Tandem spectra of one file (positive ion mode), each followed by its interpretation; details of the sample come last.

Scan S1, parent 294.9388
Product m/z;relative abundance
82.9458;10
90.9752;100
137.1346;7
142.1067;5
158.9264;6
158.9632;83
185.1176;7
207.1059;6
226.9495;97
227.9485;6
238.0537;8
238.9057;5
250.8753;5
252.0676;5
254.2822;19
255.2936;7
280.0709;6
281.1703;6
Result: Reads as salt cluster ion (C4O4F6Na3+). Confidence 0.97. Observed at 14.2 min.

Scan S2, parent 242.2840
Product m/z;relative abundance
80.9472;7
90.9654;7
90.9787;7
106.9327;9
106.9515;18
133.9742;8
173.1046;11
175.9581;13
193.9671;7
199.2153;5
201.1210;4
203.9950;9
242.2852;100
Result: Ion formula probably C16H36N+. Observed at 14.2 min.

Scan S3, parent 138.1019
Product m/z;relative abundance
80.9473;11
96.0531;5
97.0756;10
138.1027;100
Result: Ion formula C7H12N3+; adduct and structure open. This scan alone may not settle the call. Observed at 14.2 min.

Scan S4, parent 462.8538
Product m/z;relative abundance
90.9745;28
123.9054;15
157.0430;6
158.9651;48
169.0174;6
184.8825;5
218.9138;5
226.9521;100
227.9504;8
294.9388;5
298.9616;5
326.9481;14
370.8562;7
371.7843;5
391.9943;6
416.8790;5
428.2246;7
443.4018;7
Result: Likely inorganic or metal-containing ion. Confidence 0.80. Observed at 14.2 min.

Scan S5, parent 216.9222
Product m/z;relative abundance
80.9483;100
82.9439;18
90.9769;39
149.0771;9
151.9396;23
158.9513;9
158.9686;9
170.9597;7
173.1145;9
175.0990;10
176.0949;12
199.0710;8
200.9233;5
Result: Reads as salt cluster ion (C2O2ClF3Na3+). Confidence 0.97. Observed at 14.2 min.

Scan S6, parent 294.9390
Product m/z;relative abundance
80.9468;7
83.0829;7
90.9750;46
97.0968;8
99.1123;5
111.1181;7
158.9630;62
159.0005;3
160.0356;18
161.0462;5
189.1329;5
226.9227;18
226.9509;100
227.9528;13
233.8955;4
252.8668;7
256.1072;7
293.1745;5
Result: Reads as salt cluster ion (C4O4F6Na3+). Confidence 0.97. Observed at 14.2 min.

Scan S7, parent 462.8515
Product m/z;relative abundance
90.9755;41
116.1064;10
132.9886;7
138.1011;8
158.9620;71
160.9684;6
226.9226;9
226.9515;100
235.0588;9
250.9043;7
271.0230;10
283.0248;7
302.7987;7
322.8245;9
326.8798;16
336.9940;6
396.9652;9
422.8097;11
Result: Likely inorganic or metal-containing ion. This scan alone may not settle the call. Confidence 0.78. Observed at 14.2 min.

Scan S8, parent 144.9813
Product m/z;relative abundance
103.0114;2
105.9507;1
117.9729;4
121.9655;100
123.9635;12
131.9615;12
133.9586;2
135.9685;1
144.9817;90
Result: Likely inorganic or metal-containing ion. Confidence 0.80. Observed at 14.3 min.

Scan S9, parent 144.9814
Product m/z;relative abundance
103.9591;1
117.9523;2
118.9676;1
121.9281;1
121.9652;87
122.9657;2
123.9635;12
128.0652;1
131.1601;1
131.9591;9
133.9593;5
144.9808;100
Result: Likely inorganic or metal-containing ion. Confidence 0.80. Observed at 14.3 min.

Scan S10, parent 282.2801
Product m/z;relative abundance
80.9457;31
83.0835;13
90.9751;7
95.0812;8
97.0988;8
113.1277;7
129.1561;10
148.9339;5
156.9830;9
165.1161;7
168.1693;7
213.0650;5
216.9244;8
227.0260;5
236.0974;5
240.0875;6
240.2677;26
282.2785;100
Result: Ion formula C18H36NO+; adduct and structure open. This scan alone may not settle the call. Observed at 14.3 min.

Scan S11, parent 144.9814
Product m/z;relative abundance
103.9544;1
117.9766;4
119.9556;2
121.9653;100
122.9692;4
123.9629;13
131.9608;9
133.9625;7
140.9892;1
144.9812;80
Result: Likely inorganic or metal-containing ion. Confidence 0.80. Observed at 14.3 min.

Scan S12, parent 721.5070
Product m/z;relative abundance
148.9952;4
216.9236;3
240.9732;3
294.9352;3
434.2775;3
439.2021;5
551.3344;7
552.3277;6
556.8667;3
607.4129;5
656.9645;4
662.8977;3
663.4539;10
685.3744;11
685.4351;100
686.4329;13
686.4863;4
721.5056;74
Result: Ion formula probably C44H70N2O4P+. This ion alone may not settle the call. Much of the strong signal is not assigned to this ion. Observed at 14.3 min.

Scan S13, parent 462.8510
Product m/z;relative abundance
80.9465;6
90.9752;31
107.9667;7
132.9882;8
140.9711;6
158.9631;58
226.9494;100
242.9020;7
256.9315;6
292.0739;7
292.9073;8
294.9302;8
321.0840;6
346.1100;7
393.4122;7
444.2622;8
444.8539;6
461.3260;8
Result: Likely inorganic or metal-containing ion. This scan alone may not settle the call. Confidence 0.77. Observed at 14.3 min.

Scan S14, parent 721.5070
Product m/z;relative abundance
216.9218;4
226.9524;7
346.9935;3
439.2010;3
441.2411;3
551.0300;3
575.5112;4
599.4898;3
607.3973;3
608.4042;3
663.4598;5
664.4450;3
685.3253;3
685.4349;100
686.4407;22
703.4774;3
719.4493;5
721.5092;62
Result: Ion formula probably C44H70N2O4P+. This ion alone may not settle the call. Much of the strong signal is not assigned to this ion. Observed at 14.3 min.

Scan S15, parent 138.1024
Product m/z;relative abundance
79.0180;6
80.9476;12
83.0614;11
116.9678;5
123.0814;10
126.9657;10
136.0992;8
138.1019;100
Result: Ion formula probably C7H12N3+. Observed at 14.3 min.

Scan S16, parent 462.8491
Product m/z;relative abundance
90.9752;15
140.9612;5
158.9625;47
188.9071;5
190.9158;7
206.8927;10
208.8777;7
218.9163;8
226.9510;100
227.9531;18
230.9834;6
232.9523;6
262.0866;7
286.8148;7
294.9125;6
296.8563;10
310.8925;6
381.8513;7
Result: Likely inorganic or metal-containing ion. This scan alone may not settle the call. Confidence 0.63. Observed at 14.4 min.

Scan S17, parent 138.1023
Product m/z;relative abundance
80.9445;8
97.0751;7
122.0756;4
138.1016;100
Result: Ion formula probably C7H12N3+. Observed at 14.4 min.

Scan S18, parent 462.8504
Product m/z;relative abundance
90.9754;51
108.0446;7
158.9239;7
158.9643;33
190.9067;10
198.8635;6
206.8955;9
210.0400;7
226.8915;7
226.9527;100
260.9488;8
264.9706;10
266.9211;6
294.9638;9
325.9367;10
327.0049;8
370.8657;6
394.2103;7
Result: Likely inorganic or metal-containing ion. This scan alone may not settle the call. Confidence 0.74. Observed at 14.4 min.

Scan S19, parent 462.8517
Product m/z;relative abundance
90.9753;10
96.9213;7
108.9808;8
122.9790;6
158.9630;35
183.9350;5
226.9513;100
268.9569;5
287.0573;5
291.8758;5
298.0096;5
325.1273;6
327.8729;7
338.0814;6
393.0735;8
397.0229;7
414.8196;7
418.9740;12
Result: Likely inorganic or metal-containing ion. This scan alone may not settle the call. Confidence 0.78. Observed at 14.4 min.

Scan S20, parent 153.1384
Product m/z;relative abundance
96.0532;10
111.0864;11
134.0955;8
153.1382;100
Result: Ion formula probably C9H17N2+. This scan alone may not settle the call. Observed at 14.4 min.

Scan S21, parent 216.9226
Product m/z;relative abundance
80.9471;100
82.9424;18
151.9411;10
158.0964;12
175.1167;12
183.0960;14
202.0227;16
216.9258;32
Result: Reads as salt cluster ion (C2O2ClF3Na3+). This scan alone may not settle the call. Confidence 0.95. Observed at 14.4 min.

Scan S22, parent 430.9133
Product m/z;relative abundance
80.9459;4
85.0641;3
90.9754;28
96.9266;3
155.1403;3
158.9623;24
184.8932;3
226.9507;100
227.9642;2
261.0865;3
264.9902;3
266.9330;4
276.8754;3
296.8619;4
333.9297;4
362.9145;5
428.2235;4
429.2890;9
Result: Likely inorganic or metal-containing ion. Confidence 0.80. Observed at 14.4 min.

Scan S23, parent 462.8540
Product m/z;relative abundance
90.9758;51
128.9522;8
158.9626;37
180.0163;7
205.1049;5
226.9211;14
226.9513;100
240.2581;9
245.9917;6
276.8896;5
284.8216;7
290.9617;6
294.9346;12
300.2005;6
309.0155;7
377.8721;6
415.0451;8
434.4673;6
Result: Likely inorganic or metal-containing ion. Confidence 0.80. Observed at 14.4 min.

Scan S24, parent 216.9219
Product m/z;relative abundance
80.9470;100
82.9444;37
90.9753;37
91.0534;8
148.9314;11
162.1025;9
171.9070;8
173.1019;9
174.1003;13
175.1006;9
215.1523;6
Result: Reads as salt cluster ion (C2O2ClF3Na3+). Confidence 0.97. Observed at 14.4 min.

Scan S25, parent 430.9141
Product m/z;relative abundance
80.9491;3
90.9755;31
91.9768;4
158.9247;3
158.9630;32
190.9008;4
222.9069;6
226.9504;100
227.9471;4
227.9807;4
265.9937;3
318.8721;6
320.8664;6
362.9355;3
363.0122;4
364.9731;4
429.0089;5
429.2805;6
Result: Likely inorganic or metal-containing ion. Confidence 0.80. Observed at 14.4 min.

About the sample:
Species: Citrus sinensis
Instrument: maXis 4G
Preparation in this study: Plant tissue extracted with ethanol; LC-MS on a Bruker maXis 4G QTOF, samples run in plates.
Health: Sick
Genotype: rootstock: Swingle
Strain: Valencia
Hlb disease rating: 5
Material: Roots
Project: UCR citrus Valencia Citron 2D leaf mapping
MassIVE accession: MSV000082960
